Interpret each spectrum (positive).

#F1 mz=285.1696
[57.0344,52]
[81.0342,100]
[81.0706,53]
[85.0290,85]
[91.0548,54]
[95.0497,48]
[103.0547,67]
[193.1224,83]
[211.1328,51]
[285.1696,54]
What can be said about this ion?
C15H25O5+; most likely C15H24O5 as [M+H]+. No structure assigned. Likely class: Fatty Acyls. Energy setting: 27.5.
Peak formulas, by exact mass: 57.0344: C3H5O+; 81.0342: C5H5O+; 81.0706: C6H9+; 85.0290: C4H5O2+; 91.0548: C7H7+; 95.0497: C6H7O+; 103.0547: C8H7+; 193.1224: C12H17O2+; 211.1328: C12H19O3+; 285.1696: precursor
Candidates for C15H24O5 [M+H]+, with the chance of each: 11% O=C(CCCCCCCc1ccco1)OCC(O)CO (in silico); 10% CCC=CCC1C(=O)CCC1CC(=O)OCC(O)CO; 79% something else

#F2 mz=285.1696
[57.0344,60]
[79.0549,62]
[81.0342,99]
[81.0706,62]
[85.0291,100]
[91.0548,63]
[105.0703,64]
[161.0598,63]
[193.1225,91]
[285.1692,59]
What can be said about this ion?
C15H25O5+; most likely C15H24O5 as [M+H]+. No structure assigned. Energy setting: 27.5.
Peak formulas, by exact mass: 57.0344: C3H5O+; 79.0549: C6H7+; 81.0342: C5H5O+; 81.0706: C6H9+; 85.0291: C4H5O2+; 91.0548: C7H7+; 105.0703: C8H9+; 193.1225: C12H17O2+; 285.1692: precursor
Candidates for C15H24O5 [M+H]+, with the chance of each: 11% O=C(CCCCCCCc1ccco1)OCC(O)CO (in silico); 10% CCC=CCC1C(=O)CCC1CC(=O)OCC(O)CO; 79% something else

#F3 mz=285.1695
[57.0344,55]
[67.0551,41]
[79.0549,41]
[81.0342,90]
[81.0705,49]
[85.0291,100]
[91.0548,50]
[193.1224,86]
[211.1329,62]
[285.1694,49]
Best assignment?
C15H25O5+; most likely C15H24O5 as [M+H]+. No structure assigned. Likely class: Fatty Acyls. Energy setting: 27.5.
Peak formulas, by exact mass: 57.0344: C3H5O+; 67.0551: C5H7+; 79.0549: C6H7+; 81.0342: C5H5O+; 81.0705: C6H9+; 85.0291: C4H5O2+; 91.0548: C7H7+; 193.1224: C12H17O2+; 211.1329: C12H19O3+; 285.1694: precursor
Candidates for C15H24O5 [M+H]+, with the chance of each: 11% O=C(CCCCCCCc1ccco1)OCC(O)CO (in silico); 10% CCC=CCC1C(=O)CCC1CC(=O)OCC(O)CO; 79% something else

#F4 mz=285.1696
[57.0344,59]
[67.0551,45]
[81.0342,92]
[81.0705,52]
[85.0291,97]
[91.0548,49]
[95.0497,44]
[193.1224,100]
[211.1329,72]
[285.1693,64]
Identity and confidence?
C15H25O5+; most likely C15H24O5 as [M+H]+. No structure assigned. Likely class: Fatty Acyls. Energy setting: 27.5.
Peak formulas, by exact mass: 57.0344: C3H5O+; 67.0551: C5H7+; 81.0342: C5H5O+; 81.0705: C6H9+; 85.0291: C4H5O2+; 91.0548: C7H7+; 95.0497: C6H7O+; 193.1224: C12H17O2+; 211.1329: C12H19O3+; 285.1693: precursor
Candidates for C15H24O5 [M+H]+, with the chance of each: 11% O=C(CCCCCCCc1ccco1)OCC(O)CO (in silico); 10% CCC=CCC1C(=O)CCC1CC(=O)OCC(O)CO; 79% something else

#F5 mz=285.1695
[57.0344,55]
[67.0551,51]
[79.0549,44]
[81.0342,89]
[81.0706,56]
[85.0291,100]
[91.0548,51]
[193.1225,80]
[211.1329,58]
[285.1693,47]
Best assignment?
C15H25O5+; most likely C15H24O5 as [M+H]+. No structure assigned. Likely class: Fatty Acyls. Energy setting: 27.5.
Peak formulas, by exact mass: 57.0344: C3H5O+; 67.0551: C5H7+; 79.0549: C6H7+; 81.0342: C5H5O+; 81.0706: C6H9+; 85.0291: C4H5O2+; 91.0548: C7H7+; 193.1225: C12H17O2+; 211.1329: C12H19O3+; 285.1693: precursor
Candidates for C15H24O5 [M+H]+, with the chance of each: 11% O=C(CCCCCCCc1ccco1)OCC(O)CO (in silico); 10% CCC=CCC1C(=O)CCC1CC(=O)OCC(O)CO; 79% something else

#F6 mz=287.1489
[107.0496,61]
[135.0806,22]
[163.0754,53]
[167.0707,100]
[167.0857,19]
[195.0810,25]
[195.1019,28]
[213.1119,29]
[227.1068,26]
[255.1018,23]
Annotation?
[M+H]+ of C14H22O6; a weak lead is COc1cc(CCCO)cc(OC)c1OC(CO)CO or something close to it. Energy setting: 27.5.
Peak formulas, by exact mass: 107.0496: C7H7O+; 135.0806: C9H11O+; 167.0707: C9H11O3+; 167.0857: C13H11+; 195.1019: C11H15O3+; 213.1119: C11H17O4+
Candidates for C14H22O6 [M+H]+, with the chance of each: 37% COc1cc(CCCO)cc(OC)c1OC(CO)CO; 63% something else

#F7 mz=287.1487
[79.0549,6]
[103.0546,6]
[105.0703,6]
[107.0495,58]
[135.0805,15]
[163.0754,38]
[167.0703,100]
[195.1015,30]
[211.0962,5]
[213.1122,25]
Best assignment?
[M+H]+ of C14H22O6; a weak lead is COc1cc(CCCO)cc(OC)c1OC(CO)CO or something close to it. Energy setting: 27.5.
Peak formulas, by exact mass: 79.0549: C6H7+; 103.0546: C8H7+; 105.0703: C8H9+; 107.0495: C7H7O+; 135.0805: C9H11O+; 167.0703: C9H11O3+; 195.1015: C11H15O3+; 211.0962: C11H15O4+; 213.1122: C11H17O4+
Candidates for C14H22O6 [M+H]+, with the chance of each: 37% COc1cc(CCCO)cc(OC)c1OC(CO)CO; 63% something else

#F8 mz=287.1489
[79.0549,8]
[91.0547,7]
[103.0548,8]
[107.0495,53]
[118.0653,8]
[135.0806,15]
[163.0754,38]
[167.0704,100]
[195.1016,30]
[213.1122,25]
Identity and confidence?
[M+H]+ of C14H22O6; a weak lead is COc1cc(CCCO)cc(OC)c1OC(CO)CO or something close to it. Energy setting: 27.5.
Peak formulas, by exact mass: 79.0549: C6H7+; 91.0547: C7H7+; 103.0548: C8H7+; 107.0495: C7H7O+; 135.0806: C9H11O+; 167.0704: C9H11O3+; 195.1016: C11H15O3+; 213.1122: C11H17O4+
Candidates for C14H22O6 [M+H]+, with the chance of each: 37% COc1cc(CCCO)cc(OC)c1OC(CO)CO; 63% something else

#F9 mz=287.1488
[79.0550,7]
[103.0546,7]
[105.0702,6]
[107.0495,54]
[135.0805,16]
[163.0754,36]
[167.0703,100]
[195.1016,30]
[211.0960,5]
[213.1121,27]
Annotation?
[M+H]+ of C14H22O6; a weak lead is COc1cc(CCCO)cc(OC)c1OC(CO)CO or something close to it. Energy setting: 27.5.
Peak formulas, by exact mass: 79.0550: C6H7+; 103.0546: C8H7+; 105.0702: C8H9+; 107.0495: C7H7O+; 135.0805: C9H11O+; 167.0703: C9H11O3+; 195.1016: C11H15O3+; 211.0960: C11H15O4+; 213.1121: C11H17O4+
Candidates for C14H22O6 [M+H]+, with the chance of each: 37% COc1cc(CCCO)cc(OC)c1OC(CO)CO; 63% something else

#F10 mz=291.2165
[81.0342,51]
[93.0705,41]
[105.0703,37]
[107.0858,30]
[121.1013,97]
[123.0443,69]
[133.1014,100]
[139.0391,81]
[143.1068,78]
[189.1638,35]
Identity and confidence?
C15H31O5+; most likely C15H30O5 as [M+H]+. No structure assigned. Likely class: Prenol lipids. Energy setting: 27.5.
Peak formulas, by exact mass: 81.0342: C5H5O+; 93.0705: C7H9+; 105.0703: C8H9+; 107.0858: C8H11+; 121.1013: C9H13+; 123.0443: C7H7O2+; 133.1014: C10H13+; 143.1068: C8H15O2+; 189.1638: C14H21+

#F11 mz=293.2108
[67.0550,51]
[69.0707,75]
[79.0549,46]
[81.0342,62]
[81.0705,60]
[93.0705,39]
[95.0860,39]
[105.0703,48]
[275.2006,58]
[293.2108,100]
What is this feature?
C18H29O3+; most likely C18H28O3 as [M+H]+. No structure assigned. Likely class: Fatty Acyls. Energy setting: 27.5.
Peak formulas, by exact mass: 67.0550: C5H7+; 69.0707: C5H9+; 79.0549: C6H7+; 81.0342: C5H5O+; 81.0705: C6H9+; 93.0705: C7H9+; 95.0860: C7H11+; 105.0703: C8H9+; 275.2006: C18H27O2+; 293.2108: precursor

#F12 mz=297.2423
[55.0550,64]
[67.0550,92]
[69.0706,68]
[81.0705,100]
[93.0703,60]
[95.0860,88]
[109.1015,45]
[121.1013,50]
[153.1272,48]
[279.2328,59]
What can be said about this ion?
Likely the lipid FA 18:2;O (C18H32O3, [M+H]+). Energy setting: 27.5.
Peak formulas, by exact mass: 55.0550: C4H7+; 67.0550: C5H7+; 69.0706: C5H9+; 81.0705: C6H9+; 93.0703: C7H9+; 95.0860: C7H11+; 109.1015: C8H13+; 121.1013: C9H13+; 153.1272: C10H17O+; 279.2328: C18H31O2+

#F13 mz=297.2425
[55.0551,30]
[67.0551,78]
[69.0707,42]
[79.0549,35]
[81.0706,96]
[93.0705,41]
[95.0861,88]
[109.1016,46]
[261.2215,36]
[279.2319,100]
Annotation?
A weak lead: FA 18:1;O2, C18H34O4, [M+H-H2O]+. Energy setting: 27.5.
Peak formulas, by exact mass: 55.0551: C4H7+; 67.0551: C5H7+; 69.0707: C5H9+; 79.0549: C6H7+; 81.0706: C6H9+; 93.0705: C7H9+; 95.0861: C7H11+; 109.1016: C8H13+; 261.2215: C18H29O+; 279.2319: C18H31O2+

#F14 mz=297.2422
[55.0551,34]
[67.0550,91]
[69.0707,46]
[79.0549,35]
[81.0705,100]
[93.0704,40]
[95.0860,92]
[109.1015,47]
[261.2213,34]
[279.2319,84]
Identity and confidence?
A weak lead: FA 18:1;O2, C18H34O4, [M+H-H2O]+. Energy setting: 27.5.
Peak formulas, by exact mass: 55.0551: C4H7+; 67.0550: C5H7+; 69.0707: C5H9+; 79.0549: C6H7+; 81.0705: C6H9+; 93.0704: C7H9+; 95.0860: C7H11+; 109.1015: C8H13+; 261.2213: C18H29O+; 279.2319: C18H31O2+

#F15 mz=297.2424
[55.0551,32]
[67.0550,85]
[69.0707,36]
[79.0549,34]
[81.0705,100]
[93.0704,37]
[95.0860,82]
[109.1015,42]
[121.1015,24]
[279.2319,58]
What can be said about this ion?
A weak lead: FA 18:1;O2, C18H34O4, [M+H-H2O]+. Energy setting: 27.5.
Peak formulas, by exact mass: 55.0551: C4H7+; 67.0550: C5H7+; 69.0707: C5H9+; 79.0549: C6H7+; 81.0705: C6H9+; 93.0704: C7H9+; 95.0860: C7H11+; 109.1015: C8H13+; 121.1015: C9H13+; 279.2319: C18H31O2+

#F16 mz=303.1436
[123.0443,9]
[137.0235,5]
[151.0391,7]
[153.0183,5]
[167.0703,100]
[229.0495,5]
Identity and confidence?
C14H23O7+; most likely C14H22O7 as [M+H]+. No structure assigned. Energy setting: 27.5.
Peak formulas, by exact mass: 123.0443: C7H7O2+; 137.0235: C7H5O3+; 151.0391: C8H7O3+; 153.0183: C7H5O4+; 167.0703: C9H11O3+

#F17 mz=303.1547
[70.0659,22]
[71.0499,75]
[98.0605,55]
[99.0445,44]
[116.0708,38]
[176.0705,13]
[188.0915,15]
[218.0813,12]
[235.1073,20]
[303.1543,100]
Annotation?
Tentatively Mycosporine glutaminol, COC1=C(NC(CO)CCC(N)=O)CC(O)(CO)CC1=O (C13H22N2O6, [M+H]+). Likely class: Carboxylic acids and derivatives. Energy setting: 27.5.
Peak formulas, by exact mass: 70.0659: C4H8N+; 71.0499: C4H7O+; 98.0605: C5H8NO+; 99.0445: C5H7O2+; 116.0708: C5H10NO2+; 176.0705: C10H10NO2+; 188.0915: C8H14NO4+; 218.0813: C12H12NO3+; 235.1073: C12H15N2O3+; 303.1543: precursor
Candidates for C13H22N2O6 [M+H]+, with the chance of each: 61% Mycosporine glutaminol, COC1=C(NC(CO)CCC(N)=O)CC(O)(CO)CC1=O; 7% Mycosporine-ornithine, COC1=C(NCCCC(N)C(=O)O)CC(O)(CO)CC1=O; 32% something else

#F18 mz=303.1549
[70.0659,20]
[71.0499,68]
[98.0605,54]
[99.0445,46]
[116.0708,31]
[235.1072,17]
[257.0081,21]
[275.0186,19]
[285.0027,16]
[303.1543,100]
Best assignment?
[M+H]+ of C13H22N2O6; a weak lead is Mycosporine glutaminol, COC1=C(NC(CO)CCC(N)=O)CC(O)(CO)CC1=O or something close to it. Energy setting: 27.5.
Peak formulas, by exact mass: 70.0659: C4H8N+; 71.0499: C4H7O+; 98.0605: C5H8NO+; 99.0445: C5H7O2+; 116.0708: C5H10NO2+; 235.1072: C12H15N2O3+; 303.1543: precursor
Candidates for C13H22N2O6 [M+H]+, with the chance of each: 26% Mycosporine glutaminol, COC1=C(NC(CO)CCC(N)=O)CC(O)(CO)CC1=O; 74% something else

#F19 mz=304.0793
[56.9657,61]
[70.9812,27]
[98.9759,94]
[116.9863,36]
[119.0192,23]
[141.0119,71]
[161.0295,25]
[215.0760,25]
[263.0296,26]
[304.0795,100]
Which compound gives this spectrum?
No formula scored well. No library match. Energy setting: 27.5.

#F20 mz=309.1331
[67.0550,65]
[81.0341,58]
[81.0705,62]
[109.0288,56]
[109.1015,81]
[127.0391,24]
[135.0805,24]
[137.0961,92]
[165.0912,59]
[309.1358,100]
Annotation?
Small ions: 137.0961 C9H13O+, 135.0805 C9H11O+, 127.0391 C6H7O3+, 109.1015 C8H13+, 109.0288 C6H5O2+, 81.0705 C6H9+, 81.0341 C5H5O+. No formula scored well. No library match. Energy setting: 27.5.

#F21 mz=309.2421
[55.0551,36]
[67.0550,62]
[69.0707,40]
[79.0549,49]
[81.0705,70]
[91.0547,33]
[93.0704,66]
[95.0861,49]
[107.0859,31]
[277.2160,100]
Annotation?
A weak lead: FA 18:3;O methyl ester, C19H32O3, [M+H]+. Energy setting: 27.5.
Peak formulas, by exact mass: 55.0551: C4H7+; 67.0550: C5H7+; 69.0707: C5H9+; 79.0549: C6H7+; 81.0705: C6H9+; 91.0547: C7H7+; 93.0704: C7H9+; 95.0861: C7H11+; 107.0859: C8H11+; 277.2160: C18H29O2+

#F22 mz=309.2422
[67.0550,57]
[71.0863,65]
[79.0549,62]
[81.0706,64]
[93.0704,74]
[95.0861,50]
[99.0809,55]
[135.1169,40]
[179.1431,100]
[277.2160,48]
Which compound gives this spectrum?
A weak lead: FA 18:3;O methyl ester, C19H32O3, [M+H]+. Energy setting: 27.5.
Peak formulas, by exact mass: 67.0550: C5H7+; 71.0863: C5H11+; 79.0549: C6H7+; 81.0706: C6H9+; 93.0704: C7H9+; 95.0861: C7H11+; 99.0809: C6H11O+; 135.1169: C10H15+; 179.1431: C12H19O+; 277.2160: C18H29O2+

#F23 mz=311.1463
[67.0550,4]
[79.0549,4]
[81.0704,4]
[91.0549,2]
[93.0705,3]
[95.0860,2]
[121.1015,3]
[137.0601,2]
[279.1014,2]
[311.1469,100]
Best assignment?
C14H24NaO6+; most likely C14H24O6 as [M+Na]+. No structure assigned. Energy setting: 27.5.
Peak formulas, by exact mass: 67.0550: C5H7+; 79.0549: C6H7+; 81.0704: C6H9+; 91.0549: C7H7+; 93.0705: C7H9+; 95.0860: C7H11+; 121.1015: C9H13+; 137.0601: C8H9O2+; 311.1469: precursor

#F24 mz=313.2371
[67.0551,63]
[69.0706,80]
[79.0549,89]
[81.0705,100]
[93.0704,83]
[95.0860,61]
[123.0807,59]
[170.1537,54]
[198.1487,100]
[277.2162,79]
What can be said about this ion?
The ion is C18H33O4+. Energy setting: 27.5.
Peak formulas, by exact mass: 67.0551: C5H7+; 69.0706: C5H9+; 79.0549: C6H7+; 81.0705: C6H9+; 93.0704: C7H9+; 95.0860: C7H11+; 123.0807: C8H11O+; 277.2162: C18H29O2+

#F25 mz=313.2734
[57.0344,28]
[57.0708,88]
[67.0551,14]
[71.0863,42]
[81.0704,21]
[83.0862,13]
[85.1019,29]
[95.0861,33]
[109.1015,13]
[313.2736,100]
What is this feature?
Likely the lipid MG 16:0 (C19H38O4, [M+H-H2O]+). Energy setting: 27.5.
Peak formulas, by exact mass: 57.0344: C3H5O+; 57.0708: C4H9+; 67.0551: C5H7+; 71.0863: C5H11+; 81.0704: C6H9+; 83.0862: C6H11+; 85.1019: C6H13+; 95.0861: C7H11+; 109.1015: C8H13+; 313.2736: precursor

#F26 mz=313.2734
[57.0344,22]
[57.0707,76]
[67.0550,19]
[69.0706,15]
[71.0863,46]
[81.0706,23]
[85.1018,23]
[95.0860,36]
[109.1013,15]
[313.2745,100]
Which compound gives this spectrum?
Likely the lipid MG 16:0 (C19H38O4, [M+H-H2O]+). Energy setting: 27.5.
Peak formulas, by exact mass: 57.0344: C3H5O+; 57.0707: C4H9+; 67.0550: C5H7+; 69.0706: C5H9+; 71.0863: C5H11+; 81.0706: C6H9+; 85.1018: C6H13+; 95.0860: C7H11+; 109.1013: C8H13+; 313.2745: precursor

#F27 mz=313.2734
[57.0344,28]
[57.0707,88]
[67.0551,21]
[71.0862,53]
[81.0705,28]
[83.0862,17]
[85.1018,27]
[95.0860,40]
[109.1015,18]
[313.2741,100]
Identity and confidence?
Likely the lipid MG 16:0 (C19H38O4, [M+H-H2O]+). Energy setting: 27.5.
Peak formulas, by exact mass: 57.0344: C3H5O+; 57.0707: C4H9+; 67.0551: C5H7+; 71.0862: C5H11+; 81.0705: C6H9+; 83.0862: C6H11+; 85.1018: C6H13+; 95.0860: C7H11+; 109.1015: C8H13+; 313.2741: precursor

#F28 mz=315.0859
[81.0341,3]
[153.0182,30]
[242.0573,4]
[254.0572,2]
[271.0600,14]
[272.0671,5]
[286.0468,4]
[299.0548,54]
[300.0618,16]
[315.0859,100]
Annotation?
[M+H]+ of C17H14O6; probably 4'-methylchrysoeriol, COc1ccc(-c2cc(=O)c3c(O)cc(O)cc3o2)cc1OC or a near isomer. Likely class: Flavonoids. Energy setting: 27.5.
Peak formulas, by exact mass: 81.0341: C5H5O+; 153.0182: C7H5O4+; 271.0600: C15H11O5+; 299.0548: C16H11O6+; 315.0859: precursor
Candidates for C17H14O6 [M+H]+, with the chance of each: 42% 4'-methylchrysoeriol, COc1ccc(-c2cc(=O)c3c(O)cc(O)cc3o2)cc1OC; 58% something else

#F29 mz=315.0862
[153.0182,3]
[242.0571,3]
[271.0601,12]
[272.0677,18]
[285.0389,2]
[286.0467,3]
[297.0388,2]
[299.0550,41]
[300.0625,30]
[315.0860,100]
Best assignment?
[M+H]+ of C17H14O6; probably 4'-methylchrysoeriol, COc1ccc(-c2cc(=O)c3c(O)cc(O)cc3o2)cc1OC or a near isomer. Likely class: Flavonoids. Energy setting: 27.5.
Peak formulas, by exact mass: 153.0182: C7H5O4+; 271.0601: C15H11O5+; 272.0677: C15H12O5+•; 285.0389: C15H9O6+; 299.0550: C16H11O6+; 300.0625: C16H12O6+•; 315.0860: precursor
Candidates for C17H14O6 [M+H]+, with the chance of each: 42% 4'-methylchrysoeriol, COc1ccc(-c2cc(=O)c3c(O)cc(O)cc3o2)cc1OC; 58% something else

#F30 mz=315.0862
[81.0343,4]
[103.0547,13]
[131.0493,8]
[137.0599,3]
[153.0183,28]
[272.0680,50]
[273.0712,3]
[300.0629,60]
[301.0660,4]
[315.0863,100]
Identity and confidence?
Tentatively Pilloin, COc1cc(O)c2c(=O)cc(-c3ccc(OC)c(O)c3)oc2c1 (C17H14O6, [M+H]+). Likely class: Flavonoids. Energy setting: 27.5.
Peak formulas, by exact mass: 81.0343: C5H5O+; 103.0547: C8H7+; 131.0493: C9H7O+; 137.0599: C8H9O2+; 153.0183: C7H5O4+; 272.0680: C15H12O5+•; 300.0629: C16H12O6+•; 315.0863: precursor
Candidates for C17H14O6 [M+H]+, with the chance of each: 65% Pilloin, COc1cc(O)c2c(=O)cc(-c3ccc(OC)c(O)c3)oc2c1; 8% Velutin, COc1cc(O)c2c(=O)cc(-c3ccc(O)c(OC)c3)oc2c1; 27% something else

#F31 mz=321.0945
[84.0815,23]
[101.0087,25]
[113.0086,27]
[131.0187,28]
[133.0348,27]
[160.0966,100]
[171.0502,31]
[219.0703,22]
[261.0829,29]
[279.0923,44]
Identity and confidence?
Small ions: 84.0815 C5H10N+. Often a marker: 84.0815 (lysine or pipecolate immonium); isomers are possible. No formula scored well. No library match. Energy setting: 27.5.

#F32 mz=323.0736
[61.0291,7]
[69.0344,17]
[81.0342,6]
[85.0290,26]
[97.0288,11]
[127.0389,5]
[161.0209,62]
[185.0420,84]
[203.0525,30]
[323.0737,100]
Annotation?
[M+Na]+ of C13H16O8; a weak lead is Benzoic acid + 1O, O-Hex, O=C(O)c1ccccc1OC1OC(CO)C(O)C(O)C1O or something close to it. Likely class: Organooxygen compounds. Energy setting: 27.5.
Peak formulas, by exact mass: 61.0291: C2H5O2+; 69.0344: C4H5O+; 81.0342: C5H5O+; 85.0290: C4H5O2+; 97.0288: C5H5O2+; 127.0389: C6H7O3+; 161.0209: C7H6NaO3+; 185.0420: C6H10NaO5+; 203.0525: C6H12NaO6+; 323.0737: precursor
Candidates for C13H16O8 [M+Na]+, with the chance of each: 13% Benzoic acid + 1O, O-Hex, O=C(O)c1ccccc1OC1OC(CO)C(O)C(O)C1O; 6% glucosyl salicylate, O=C(OC1OC(CO)C(O)C(O)C1O)c1ccccc1O; 81% something else

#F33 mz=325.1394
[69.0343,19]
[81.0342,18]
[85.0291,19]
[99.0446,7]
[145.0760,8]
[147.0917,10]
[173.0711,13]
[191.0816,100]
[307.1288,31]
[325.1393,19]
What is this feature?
Likely Quinoxalinedione + 2Methyl +, Cc1cc2[nH]c(=O)c(=O)n(CC(O)C(O)C(O)CO)c2cc1C (C15H20N2O6, [M+H]+). Likely class: Diazanaphthalenes. Energy setting: 27.5.
Peak formulas, by exact mass: 69.0343: C4H5O+; 81.0342: C5H5O+; 85.0291: C4H5O2+; 99.0446: C5H7O2+; 145.0760: C9H9N2+; 147.0917: C9H11N2+; 173.0711: C10H9N2O+; 191.0816: C10H11N2O2+ (*n1c(=O)c(=O)[nH]c2cc(C)c(C)cc21); 307.1288: C15H19N2O5+; 325.1393: precursor
Candidates for C15H20N2O6 [M+H]+, with the chance of each: 82% Quinoxalinedione + 2Methyl +, Cc1cc2[nH]c(=O)c(=O)n(CC(O)C(O)C(O)CO)c2cc1C; 18% something else

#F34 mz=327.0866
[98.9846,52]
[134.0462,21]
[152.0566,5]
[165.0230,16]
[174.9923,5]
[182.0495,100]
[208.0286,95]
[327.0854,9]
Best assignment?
Tentatively CSc1nc(NC(=O)NC(C(=O)O)C(C)O)c2[nH]cnc2n1 (C11H14N6O4S, [M+H]+). Energy setting: 27.5.
Peak formulas, by exact mass: 134.0462: C5H4N5+; 152.0566: C5H6N5O+; 165.0230: C6H5N4S+; 182.0495: C6H8N5S+; 208.0286: C7H6N5OS+; 327.0854: precursor
Candidates for C11H14N6O4S [M+H]+, with the chance of each: 53% CSc1nc(NC(=O)NC(C(=O)O)C(C)O)c2[nH]cnc2n1; 47% something else

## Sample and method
Source given for the study: Callistemon rigidus
MS platform: Q Exactive
Project: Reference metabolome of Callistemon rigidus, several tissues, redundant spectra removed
